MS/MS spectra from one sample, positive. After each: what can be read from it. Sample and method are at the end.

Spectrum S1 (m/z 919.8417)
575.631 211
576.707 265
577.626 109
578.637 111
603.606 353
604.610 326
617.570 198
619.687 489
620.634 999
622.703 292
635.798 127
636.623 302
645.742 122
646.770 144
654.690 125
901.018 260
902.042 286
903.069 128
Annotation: Ion formula probably C57H111N2O6+. Another ion of the same compound would help confirm this. It comes off at 28.8 min.

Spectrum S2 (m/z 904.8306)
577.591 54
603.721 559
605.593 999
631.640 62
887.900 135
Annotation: Composition C57H110NO6+; not identified further. This scan alone may not settle the call. It comes off at 28.8 min.

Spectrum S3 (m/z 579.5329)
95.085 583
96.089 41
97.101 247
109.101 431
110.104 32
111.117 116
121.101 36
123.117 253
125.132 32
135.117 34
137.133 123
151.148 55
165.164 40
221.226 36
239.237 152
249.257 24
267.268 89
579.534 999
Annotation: Ion formula probably C37H71O4+. It comes off at 28.8 min.
Assigned peaks: 579.534 = C37H71O4+ (precursor); 267.268 = C18H35O+; 249.257 = C18H33+; 239.237 = C16H31O+; 221.226 = C16H29+; 165.164 = C12H21+; 151.148 = C11H19+; 137.133 = C10H17+; 135.117 = C10H15+; 125.132 = C9H17+; 123.117 = C9H15+; 121.101 = C9H13+; 111.117 = C8H15+; 109.101 = C8H13+; 97.101 = C7H13+; 95.085 = C7H11+

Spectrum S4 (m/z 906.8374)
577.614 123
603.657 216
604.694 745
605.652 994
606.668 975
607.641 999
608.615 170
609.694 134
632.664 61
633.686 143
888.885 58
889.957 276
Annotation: Ion formula probably C57H110NO6+. What was isolated is the M+2 isotope of that ion. It comes off at 28.9 min.

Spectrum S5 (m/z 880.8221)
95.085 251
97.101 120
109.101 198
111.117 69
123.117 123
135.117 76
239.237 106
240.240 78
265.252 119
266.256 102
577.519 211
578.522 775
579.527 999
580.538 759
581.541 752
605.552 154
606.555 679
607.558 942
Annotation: Composition C55H108NO6+; not identified further. What was isolated is the M+2 isotope of that ion. It comes off at 28.9 min.

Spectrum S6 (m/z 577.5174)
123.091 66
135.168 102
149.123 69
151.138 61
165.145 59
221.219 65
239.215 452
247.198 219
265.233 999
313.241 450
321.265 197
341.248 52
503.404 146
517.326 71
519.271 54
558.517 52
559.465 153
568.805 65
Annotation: Composition C37H69O4+; not identified further. This scan alone may not settle the call. It comes off at 29.0 min.

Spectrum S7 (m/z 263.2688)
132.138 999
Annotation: Ion formula probably C14H35N2O2+. It comes off at 29.0 min.
Assigned peaks: 132.138 = C7H18NO+

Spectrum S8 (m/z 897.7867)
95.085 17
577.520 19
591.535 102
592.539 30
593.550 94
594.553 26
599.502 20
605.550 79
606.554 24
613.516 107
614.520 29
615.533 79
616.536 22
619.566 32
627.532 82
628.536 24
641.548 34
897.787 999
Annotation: C56H106NaO6+; most likely C56H106O6 as [M+Na]+. No structure assigned. Class: Glycerolipids. It comes off at 29.2 min.
Assigned peaks: 897.787 = C56H106NaO6+ (precursor); 641.548 = C40H74NaO4+; 627.532 = C39H72NaO4+; 613.516 = C38H70NaO4+; 605.550 = C39H73O4+; 599.502 = C37H68NaO4+; 591.535 = C38H71O4+; 577.520 = C37H69O4+; 95.085 = C7H11+

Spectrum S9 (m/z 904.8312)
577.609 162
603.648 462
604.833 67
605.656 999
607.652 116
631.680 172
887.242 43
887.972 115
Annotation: Ion formula probably C57H110NO6+. This scan alone may not settle the call. It comes off at 29.2 min.

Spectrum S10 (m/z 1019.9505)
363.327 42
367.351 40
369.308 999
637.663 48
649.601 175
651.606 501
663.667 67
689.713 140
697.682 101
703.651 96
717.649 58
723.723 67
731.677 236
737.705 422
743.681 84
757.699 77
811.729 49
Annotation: Ion formula probably C72H123O2+. This scan alone may not settle the call. Some main peaks are unassigned, so the spectrum may be mixed. It comes off at 29.3 min.

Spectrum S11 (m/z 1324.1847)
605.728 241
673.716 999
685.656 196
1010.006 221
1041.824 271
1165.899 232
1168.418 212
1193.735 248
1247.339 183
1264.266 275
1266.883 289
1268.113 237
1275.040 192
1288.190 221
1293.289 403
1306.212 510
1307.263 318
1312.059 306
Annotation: Composition C90H156NaO4+; not identified further. Another ion of the same compound would help confirm this. It comes off at 29.4 min.

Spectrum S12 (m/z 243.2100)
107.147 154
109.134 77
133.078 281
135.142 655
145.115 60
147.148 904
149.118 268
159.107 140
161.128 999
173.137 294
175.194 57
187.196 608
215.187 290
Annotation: Composition C18H27+; not identified further. This scan alone may not settle the call. Some main peaks are unassigned, so the spectrum may be mixed. It comes off at 29.4 min.

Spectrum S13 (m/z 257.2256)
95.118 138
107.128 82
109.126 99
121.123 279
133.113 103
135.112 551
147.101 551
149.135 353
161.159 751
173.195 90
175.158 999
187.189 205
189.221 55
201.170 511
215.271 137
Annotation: Composition C19H29+; not identified further. This scan alone may not settle the call. Some main peaks are unassigned, so the spectrum may be mixed. It comes off at 29.4 min.

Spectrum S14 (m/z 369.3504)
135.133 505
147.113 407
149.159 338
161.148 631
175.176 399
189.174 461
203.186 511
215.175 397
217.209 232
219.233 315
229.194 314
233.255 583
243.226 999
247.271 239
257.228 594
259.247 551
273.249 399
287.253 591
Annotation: Ion formula probably C27H45+. This scan alone may not settle the call. Some main peaks are unassigned, so the spectrum may be mixed. It comes off at 29.4 min.

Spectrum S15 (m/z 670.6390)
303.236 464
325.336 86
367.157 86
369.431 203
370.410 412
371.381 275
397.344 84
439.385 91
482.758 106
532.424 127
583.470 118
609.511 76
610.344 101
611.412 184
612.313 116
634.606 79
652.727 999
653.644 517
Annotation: Ion formula probably C45H82NO2+. What was isolated is the M+2 isotope of that ion. It comes off at 29.4 min.

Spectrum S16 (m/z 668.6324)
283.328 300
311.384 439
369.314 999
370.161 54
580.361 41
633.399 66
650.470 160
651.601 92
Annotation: [M+NH4]+ of CE 18:1, C45H78O2. This scan alone may not settle the call. It comes off at 29.4 min.
Assigned peaks: 369.314 = C26H41O+

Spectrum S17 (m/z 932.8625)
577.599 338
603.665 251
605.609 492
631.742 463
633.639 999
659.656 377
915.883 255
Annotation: Ion formula probably C59H114NO6+. Class: Glycerolipids. It comes off at 29.4 min.

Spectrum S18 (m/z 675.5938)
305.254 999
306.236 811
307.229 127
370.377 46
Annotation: Ion formula probably C45H78NaO2+. What was isolated is the M+2 isotope of that ion. It comes off at 29.4 min.

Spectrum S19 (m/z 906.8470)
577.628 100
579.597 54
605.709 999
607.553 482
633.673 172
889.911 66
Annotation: Composition C57H112NO6+; not identified further. It comes off at 29.5 min.

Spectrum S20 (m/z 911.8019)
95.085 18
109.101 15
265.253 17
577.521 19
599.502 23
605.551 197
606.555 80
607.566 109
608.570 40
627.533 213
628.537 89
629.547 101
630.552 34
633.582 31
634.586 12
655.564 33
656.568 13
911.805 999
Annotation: C57H108NaO6+; most likely C57H108O6 as [M+Na]+. No structure assigned. Class: Glycerolipids. It comes off at 29.5 min.
Assigned peaks: 911.805 = C57H108NaO6+ (precursor); 655.564 = C41H76NaO4+; 633.582 = C41H77O4+; 627.533 = C39H72NaO4+; 605.551 = C39H73O4+; 599.502 = C37H68NaO4+; 577.521 = C37H69O4+; 265.253 = C18H33O+; 109.101 = C8H13+; 95.085 = C7H11+

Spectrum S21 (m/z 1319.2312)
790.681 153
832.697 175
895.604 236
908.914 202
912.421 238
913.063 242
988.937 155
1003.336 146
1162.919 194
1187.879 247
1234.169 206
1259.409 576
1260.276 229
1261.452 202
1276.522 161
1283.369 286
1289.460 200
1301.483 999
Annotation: Ion formula probably C90H160NO4+. Another ion of the same compound would help confirm this. It comes off at 29.5 min.

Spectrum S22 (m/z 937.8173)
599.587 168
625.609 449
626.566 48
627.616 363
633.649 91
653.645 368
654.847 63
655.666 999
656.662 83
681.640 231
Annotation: Composition C59H110NaO6+; not identified further. This scan alone may not settle the call. It comes off at 29.5 min.

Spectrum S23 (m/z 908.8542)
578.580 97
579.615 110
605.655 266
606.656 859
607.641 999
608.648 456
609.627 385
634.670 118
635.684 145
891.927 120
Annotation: Composition C57H112NO6+; not identified further. What was isolated is the M+2 isotope of that ion. It comes off at 29.5 min.

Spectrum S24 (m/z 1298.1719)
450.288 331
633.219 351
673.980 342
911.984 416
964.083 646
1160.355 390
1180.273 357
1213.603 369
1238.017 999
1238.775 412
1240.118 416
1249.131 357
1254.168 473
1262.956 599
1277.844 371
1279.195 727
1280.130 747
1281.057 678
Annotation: Composition C90H153O4+; not identified further. Another ion of the same compound would help confirm this. It comes off at 29.5 min.

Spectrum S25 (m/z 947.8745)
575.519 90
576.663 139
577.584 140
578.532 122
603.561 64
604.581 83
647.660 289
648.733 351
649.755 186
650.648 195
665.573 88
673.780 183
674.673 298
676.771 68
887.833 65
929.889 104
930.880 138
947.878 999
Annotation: Ion formula probably C59H115N2O6+. Another ion of the same compound would help confirm this. It comes off at 29.6 min.

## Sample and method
Acquired on: LTQ Velos ETD
Method: LC-MS/MS lipidomics positive mode
Run type: pooled QC
Title: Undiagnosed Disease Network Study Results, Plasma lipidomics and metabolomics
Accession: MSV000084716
